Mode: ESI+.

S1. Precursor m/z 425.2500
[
71.0495(107) = C4H7O+
81.0701(162) = C6H9+
83.0493(118) = C5H7O+
85.0650(88) = C5H9O+
93.0700(130) = C7H9+
95.0493(111) = C6H7O+
95.0856(156) = C7H11+
97.0649(90) = C6H9O+
97.1013(74) = C7H13+
99.0442(171) = C5H7O2+
107.0856(182) = C8H11+
109.0649(132) = C7H9O+
109.1015(119) = C8H13+
111.0805(107) = C7H11O+
119.0857(102) = C9H11+
121.1013(102)
123.0805(161)
125.0599(77) = C7H9O2+
125.0962(178)
127.0753(93) = C7H11O2+
127.1119(111) = C8H15O+
133.1014(86)
135.0804(110)
135.1168(125) = C10H15+
137.0960(84) = C9H13O+
145.1014(104) = C11H13+
147.1170(82) = C11H15+
149.0963(107)
153.0911(117) = C9H13O2+
155.1067(91) = C9H15O2+
163.1119(181) = C11H15O+
165.0911(86) = C10H13O2+
183.1020(78) = C10H15O3+
209.1160(89) = C10H18NaO3+
227.1272(161) = C12H19O4+
425.2530(1000) = precursor
]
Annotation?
Likely formula C21H38O7 ([M+Na]+, ion C21H38NaO7+). A better scan would help confirm this. (p = 0.71). Observed at 252 s.

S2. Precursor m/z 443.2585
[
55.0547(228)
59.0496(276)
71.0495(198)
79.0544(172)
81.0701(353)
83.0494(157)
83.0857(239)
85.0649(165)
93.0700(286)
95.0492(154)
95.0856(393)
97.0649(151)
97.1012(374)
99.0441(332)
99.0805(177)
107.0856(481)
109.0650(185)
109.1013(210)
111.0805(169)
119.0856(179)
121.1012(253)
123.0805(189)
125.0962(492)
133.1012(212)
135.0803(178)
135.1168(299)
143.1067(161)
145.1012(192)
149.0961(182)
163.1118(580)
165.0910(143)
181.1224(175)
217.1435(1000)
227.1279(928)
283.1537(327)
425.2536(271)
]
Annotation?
By mass alone: 145.1012 C11H13+, 135.1168 C10H15+, 119.0856 C9H11+, 109.1013 C8H13+, 107.0856 C8H11+, 97.1012 C7H13+, 95.0856 C7H11+, 93.0700 C7H9+, 83.0857 C6H11+, 83.0494 C5H7O+, 81.0701 C6H9+, 79.0544 C6H7+, 71.0495 C4H7O+, 59.0496 C3H7O+, 55.0547 C4H7+. Tentative formulas, best first: C22H39N2O5S+ (score 0.09, explains 96%). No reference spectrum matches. Observed at 252 s.

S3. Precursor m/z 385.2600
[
55.0548(522) = C4H7+
67.0546(551) = C5H7+
71.0495(405) = C4H7O+
79.0544(352) = C6H7+
81.0701(1000) = C6H9+
83.0857(701) = C6H11+
85.0650(344) = C5H9O+
93.0700(557) = C7H9+
95.0492(351) = C6H7O+
95.0856(882) = C7H11+
97.0649(356) = C6H9O+
97.1013(704) = C7H13+
99.0441(542) = C5H7O2+
99.0805(366) = C6H11O+
107.0856(920) = C8H11+
109.0648(367) = C7H9O+
109.1013(692) = C8H13+
111.0804(436) = C7H11O+
119.0856(425) = C9H11+
121.1013(447)
123.0805(467)
123.1169(836) = C9H15+
125.0962(981)
133.1013(613)
137.0961(340) = C9H13O+
141.0910(334) = C8H13O2+
149.0965(389)
151.1121(344) = C10H15O+
153.0911(323) = C9H13O2+
155.1069(315) = C9H15O2+
163.1121(308) = C11H15O+
167.1068(394) = C10H15O2+
187.1329(392) = C10H19O3+
275.1998(338) = C18H27O2+
293.2108(569) = C18H29O3+ loss of C3H8O3
385.2611(622) = precursor
]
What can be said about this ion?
Ion formula probably C21H37O6+. (p = 0.81). Observed at 254 s.

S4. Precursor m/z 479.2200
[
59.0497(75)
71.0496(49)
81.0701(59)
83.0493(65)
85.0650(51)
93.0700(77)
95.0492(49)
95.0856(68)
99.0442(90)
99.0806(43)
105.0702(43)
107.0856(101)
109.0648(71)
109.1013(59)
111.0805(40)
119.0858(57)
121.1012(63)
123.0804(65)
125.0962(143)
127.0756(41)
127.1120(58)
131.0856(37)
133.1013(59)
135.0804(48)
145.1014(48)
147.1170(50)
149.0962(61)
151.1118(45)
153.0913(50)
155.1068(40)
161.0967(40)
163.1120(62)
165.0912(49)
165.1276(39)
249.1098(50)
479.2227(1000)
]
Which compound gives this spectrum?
By mass alone: 163.1120 C11H15O+, 147.1170 C11H15+, 145.1014 C11H13+, 131.0856 C10H11+, 127.1120 C8H15O+, 127.0756 C7H11O2+, 119.0858 C9H11+, 109.1013 C8H13+, 107.0856 C8H11+, 105.0702 C8H9+, 95.0856 C7H11+, 93.0700 C7H9+, 85.0650 C5H9O+, 81.0701 C6H9+, 71.0496 C4H7O+, 59.0497 C3H7O+. Tentative formulas, best first: C32H31O4+ (score 0.13, explains 96%). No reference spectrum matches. Observed at 252 s.

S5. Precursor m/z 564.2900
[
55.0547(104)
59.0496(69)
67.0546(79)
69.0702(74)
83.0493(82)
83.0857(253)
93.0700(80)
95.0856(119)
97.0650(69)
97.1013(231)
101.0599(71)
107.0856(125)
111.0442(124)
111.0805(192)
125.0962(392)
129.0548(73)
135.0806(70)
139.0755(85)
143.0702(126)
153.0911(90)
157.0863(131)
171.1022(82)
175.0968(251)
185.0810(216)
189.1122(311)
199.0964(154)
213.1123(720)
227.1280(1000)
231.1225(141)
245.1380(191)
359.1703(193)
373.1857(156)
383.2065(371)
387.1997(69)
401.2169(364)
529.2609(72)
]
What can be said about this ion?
By mass alone: 171.1022 C9H15O3+, 157.0863 C8H13O3+, 107.0856 C8H11+, 101.0599 C5H9O2+, 97.1013 C7H13+, 97.0650 C6H9O+, 95.0856 C7H11+, 93.0700 C7H9+, 83.0857 C6H11+, 69.0702 C5H9+, 67.0546 C5H7+, 59.0496 C3H7O+, 55.0547 C4H7+. No formula scored well. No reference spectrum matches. Observed at 253 s.

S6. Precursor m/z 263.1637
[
55.0548(262) = C4H7+
69.0702(355) = C5H9+
79.0545(279) = C6H7+
81.0701(546) = C6H9+
83.0858(244) = C6H11+
91.0543(261) = C7H7+
93.0700(437) = C7H9+
95.0492(364) = C6H7O+
95.0857(461) = C7H11+
97.1013(382) = C7H13+
99.0442(552) = C5H7O2+
105.0700(309) = C8H9+
107.0493(266) = C7H7O+
107.0855(485) = C8H11+
109.0648(501) = C7H9O+
109.1013(288) = C8H13+
119.0856(406) = C9H11+
121.1013(501)
123.0441(328) = C7H7O2+
125.0962(382)
133.0649(397) = C9H9O+
133.1013(358)
135.0806(266)
145.1013(244) = C11H13+
147.1168(261) = C11H15+
151.0755(625) = C9H11O2+
151.1119(267) = C10H15O+
163.1119(891) = C11H15O+
165.1276(296) = C11H17O+ loss of C5H6O2
171.0655(405)
193.0861(793) = C11H13O3+ loss of C5H10
205.1228(280) = C13H17O2+ loss of C3H6O
243.1067(1000)
245.0699(342)
245.1553(296)
263.1640(752) = precursor
]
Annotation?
Ion formula C16H23O3+; adduct and structure open. (p = 1.00). Observed at 254 s.

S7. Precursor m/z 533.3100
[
55.0548(212) = C4H7+
69.0702(267) = C5H9+
79.0545(141) = C6H7+
81.0700(173) = C6H9+
83.0857(736) = C6H11+
93.0700(163) = C7H9+
95.0492(142) = C6H7O+
95.0856(167) = C7H11+
97.0649(186) = C6H9O+
97.1013(483) = C7H13+
99.0441(237) = C5H7O2+
107.0856(295) = C8H11+
111.0805(512) = C7H11O+
125.0600(184) = C7H9O2+
125.0962(842)
129.0911(278) = C7H13O2+
135.0805(147)
139.0754(168) = C8H11O2+
143.0704(487) = C7H11O3+
157.0862(189) = C8H13O3+
171.1017(147) = C9H15O3+
175.0969(534) = C8H15O4+
189.1122(542) = C9H17O4+
199.0964(214) = C10H15O4+
213.1120(610) = C11H17O4+
227.1280(652) = C12H19O4+
231.1222(259) = C11H19O5+
245.1379(308) = C12H21O5+
291.1583(153) = C17H23O4+
341.1973(204) = C18H29O6+
355.2125(255) = C19H31O6+
359.2072(194) = C18H31O7+
373.2252(197)
415.2338(173) = C21H35O8+
497.2753(179)
533.3146(1000) = precursor
]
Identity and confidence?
Likely formula C30H48O10 ([M+H-2H2O]+, ion C30H45O8+). Class: Steroids and steroid derivatives. A better scan would help confirm this. (p = 0.83). Observed at 253 s.

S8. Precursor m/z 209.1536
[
55.0184(156) = C3H3O+
71.0495(312) = C4H7O+
71.0859(332) = C5H11+
81.0701(251) = C6H9+
83.0494(158) = C5H7O+
84.9598(899)
85.0650(149) = C5H9O+
93.0700(314) = C7H9+
95.0492(1000) = C6H7O+
95.0856(256) = C7H11+
99.0442(392) = C5H7O2+
99.0805(448) = C6H11O+
102.9703(186)
105.0700(156) = C8H9+
107.0856(304) = C8H11+
109.0649(231) = C7H9O+
109.1012(226) = C8H13+
119.0855(159) = C9H11+ loss of C4H10O2
121.1012(253)
123.0805(452)
131.0856(199) = C10H11+ loss of C3H10O2
133.1012(350)
143.9969(306)
145.1012(170) = C11H13+ loss of C2H8O2
149.0600(167)
149.0963(192)
149.1326(195) = C11H17+ loss of C2H4O2
151.1119(897) = C10H15O+ loss of C3H6O
153.0911(182) = C9H13O2+ loss of C4H8
163.1118(162) = C11H15O+ loss of C2H6O
173.1326(225) = C13H17+ loss of 2 H2O
177.0550(164)
182.1541(238)
191.1065(166)
191.1431(172) = C13H19O+ loss of H2O
209.1532(319) = precursor
]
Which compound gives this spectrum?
Likely formula C13H20O2 ([M+H]+, ion C13H21O2+). (p = 0.79). Observed at 253 s.
Structure candidates for C13H20O2 [M+H]+, most likely first: CC(=O)C=CC12OC1(C)CCCC2(C)C: 10%; CC(=O)C=CC1C(C)=CC(O)CC1(C)C: 6%; none of these: 84%

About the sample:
Organism or sample type: Homo sapiens
MS platform: Q Exactive
Preparation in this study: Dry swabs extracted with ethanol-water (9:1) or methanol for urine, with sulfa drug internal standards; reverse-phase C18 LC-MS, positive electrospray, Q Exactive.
Sample metadata: material: anal region; clinical group: healthy; method: C18 positive ESI, Q Exactive; extract: ethanol-water (9:1)
Study: Amerindians UrbanizationGradient
